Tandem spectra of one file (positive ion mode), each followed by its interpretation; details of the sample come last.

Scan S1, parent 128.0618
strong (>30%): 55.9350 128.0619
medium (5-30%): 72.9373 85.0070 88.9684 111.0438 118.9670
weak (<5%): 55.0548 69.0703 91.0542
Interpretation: Reads as inorganic or metal-containing ion. A better scan would help confirm this. (p = 0.78). Eluted at 327 s.

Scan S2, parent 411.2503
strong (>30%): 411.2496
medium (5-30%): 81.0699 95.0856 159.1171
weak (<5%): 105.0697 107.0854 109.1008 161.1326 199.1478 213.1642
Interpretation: Best ion formula, uncertain: C24H36NaO4+. (p = 0.76). Eluted at 323 s.
Structure candidates for C24H36O4 [M+Na]+, most likely first: CC(=O)OC1CCC2(C)C(=CCC3C2CCC2(C)C(C(C)C(=O)O)CCC32)C1 (10%); CC(=O)OC1CCC2(C)C(CCC3(C)C2CC(O)C2C(=O)C=CC23C)C1(C)C (3%); other (87%)
Assigned peaks: 411.2496 precursor; 213.1642 C16H21+; 199.1478 C15H19+; 161.1326 C12H17+; 159.1171 C12H15+; 109.1008 C8H13+; 107.0854 C8H11+; 105.0697 C8H9+; 95.0856 C7H11+; 81.0699 C6H9+

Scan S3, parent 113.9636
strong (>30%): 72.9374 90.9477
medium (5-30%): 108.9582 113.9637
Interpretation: Reads as iron adduct ion (FeC2H4NO+). (p = 0.97). Eluted at 326 s.

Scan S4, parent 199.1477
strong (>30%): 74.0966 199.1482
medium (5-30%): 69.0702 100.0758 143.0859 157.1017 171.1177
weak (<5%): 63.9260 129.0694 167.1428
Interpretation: The ion is C15H19+. Possibly formed in the source. (p = 1.00). Eluted at 317 s.
Assigned peaks: 199.1482 precursor; 171.1177 C13H15+; 157.1017 C12H13+; 143.0859 C11H11+; 129.0694 C10H9+; 69.0702 C5H9+

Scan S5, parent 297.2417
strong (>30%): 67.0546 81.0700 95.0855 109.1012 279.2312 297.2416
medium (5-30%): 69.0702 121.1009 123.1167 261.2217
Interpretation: Tentatively the lipid FA 18:1;O2 (C18H34O4, [M+H-H2O]+). (p = 0.55). Eluted at 318 s.
Assigned peaks: 297.2416 precursor; 279.2312 C18H31O2+; 261.2217 C18H29O+; 123.1167 C9H15+; 121.1009 C9H13+; 109.1012 C8H13+; 95.0855 C7H11+; 81.0700 C6H9+; 69.0702 C5H9+; 67.0546 C5H7+

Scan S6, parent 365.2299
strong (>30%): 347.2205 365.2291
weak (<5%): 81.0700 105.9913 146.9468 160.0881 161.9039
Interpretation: Tentative formulas, best first: C19H34NaO5+ (score 0.29, explains 65%). Precursor loses H2O to 347.2205. Low-mass fragments fit 81.0700 C6H9+. Eluted at 330 s.

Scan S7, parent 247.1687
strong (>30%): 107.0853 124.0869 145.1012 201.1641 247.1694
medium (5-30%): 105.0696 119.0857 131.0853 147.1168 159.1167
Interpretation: The ion is C16H23O2+. A better scan would help confirm this. (p = 0.94). Eluted at 323 s.
Assigned peaks: 247.1694 precursor; 201.1641 C15H21+; 159.1167 C12H15+; 147.1168 C11H15+; 145.1012 C11H13+; 131.0853 C10H11+; 119.0857 C9H11+; 107.0853 C8H11+; 105.0696 C8H9+

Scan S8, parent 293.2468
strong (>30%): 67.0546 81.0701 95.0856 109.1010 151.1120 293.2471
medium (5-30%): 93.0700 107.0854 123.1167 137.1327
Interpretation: Tentatively the lipid FA 18:3 methyl ester (C19H32O2, [M+H]+). (p = 0.82). Eluted at 318 s.
Assigned peaks: 293.2471 precursor; 151.1120 C10H15O+; 137.1327 C10H17+; 123.1167 C9H15+; 109.1010 C8H13+; 107.0854 C8H11+; 95.0856 C7H11+; 93.0700 C7H9+; 81.0701 C6H9+; 67.0546 C5H7+

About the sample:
Source: Mus musculus
MS platform: Q Exactive
Material: feces
Social defeat: SHC
Treatment: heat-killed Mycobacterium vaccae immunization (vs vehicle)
Latitude and longitude as deposited: 40.10 N, 107.25 W
Setting: normal light:dark cycle
Strain: C57BL/6N
Time: day 48
Method: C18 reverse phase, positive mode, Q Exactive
Project: ONR Primary - Stool
Tags: GNPS, stool, sleep, metabolomics
